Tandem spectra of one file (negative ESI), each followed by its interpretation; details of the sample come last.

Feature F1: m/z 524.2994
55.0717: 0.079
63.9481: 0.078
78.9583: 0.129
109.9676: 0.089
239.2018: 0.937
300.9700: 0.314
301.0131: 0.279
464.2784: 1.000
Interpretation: Ion formula C24H47NO9P-; adduct and structure open. Observed at 8.5 min. Energy setting: 40.

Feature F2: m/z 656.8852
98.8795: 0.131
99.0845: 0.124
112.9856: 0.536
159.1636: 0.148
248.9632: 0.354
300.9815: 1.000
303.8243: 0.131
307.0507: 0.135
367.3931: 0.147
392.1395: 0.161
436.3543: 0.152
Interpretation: Likely inorganic or metal-containing ion. A better scan would help confirm this. Confidence 0.78. Observed at 8.5 min. Energy setting: 40.

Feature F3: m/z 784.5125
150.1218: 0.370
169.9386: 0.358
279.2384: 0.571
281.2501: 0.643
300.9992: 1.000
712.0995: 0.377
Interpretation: Ion formula probably C42H75NO10P-. A better scan would help confirm this. Much of the strong signal is not assigned to this ion. Observed at 8.5 min. Energy setting: 40.

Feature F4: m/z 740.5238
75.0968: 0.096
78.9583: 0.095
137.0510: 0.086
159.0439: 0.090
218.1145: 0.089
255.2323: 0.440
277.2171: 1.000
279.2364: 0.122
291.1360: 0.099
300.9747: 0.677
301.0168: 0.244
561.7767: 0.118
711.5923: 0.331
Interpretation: Ion formula C41H75NO8P-; adduct and structure open. Observed at 8.5 min. Energy setting: 40.

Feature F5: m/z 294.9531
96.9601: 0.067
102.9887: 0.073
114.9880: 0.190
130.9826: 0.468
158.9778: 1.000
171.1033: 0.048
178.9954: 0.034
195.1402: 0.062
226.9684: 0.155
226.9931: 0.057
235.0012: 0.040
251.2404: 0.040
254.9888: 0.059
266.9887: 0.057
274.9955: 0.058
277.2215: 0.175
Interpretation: Likely inorganic or metal-containing ion. A better scan would help confirm this. Confidence 0.78. The spectrum may be mixed. Observed at 8.5 min. Energy setting: 40.

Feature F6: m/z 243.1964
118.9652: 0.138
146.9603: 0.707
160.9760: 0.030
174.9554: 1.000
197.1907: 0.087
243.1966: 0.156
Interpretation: Likely inorganic or metal-containing ion. Confidence 0.80. The spectrum may be mixed. Observed at 8.5 min. Energy setting: 40.

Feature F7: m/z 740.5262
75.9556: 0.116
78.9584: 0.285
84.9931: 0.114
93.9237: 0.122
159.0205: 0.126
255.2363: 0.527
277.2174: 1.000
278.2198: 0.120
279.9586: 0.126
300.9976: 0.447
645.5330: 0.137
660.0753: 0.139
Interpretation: Ion formula probably C41H75NO8P-. Observed at 8.5 min. Energy setting: 40.

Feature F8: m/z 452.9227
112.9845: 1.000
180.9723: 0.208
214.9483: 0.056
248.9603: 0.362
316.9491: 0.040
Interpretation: Likely inorganic or metal-containing ion. Confidence 0.80. Observed at 8.5 min. Energy setting: 40.

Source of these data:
Sample origin: Triticum aestivum
Mass spectrometer: Thermo Q Exactive HF-X Orbitrap
Preparation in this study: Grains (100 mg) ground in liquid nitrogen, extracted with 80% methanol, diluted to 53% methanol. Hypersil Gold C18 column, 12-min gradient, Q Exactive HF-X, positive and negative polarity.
Strain: Zhoumai 22
Extract: 80% methanol
Material: grain
Method: negative polarity, C18
Sample metadata: cultivar: ZM22
Dataset: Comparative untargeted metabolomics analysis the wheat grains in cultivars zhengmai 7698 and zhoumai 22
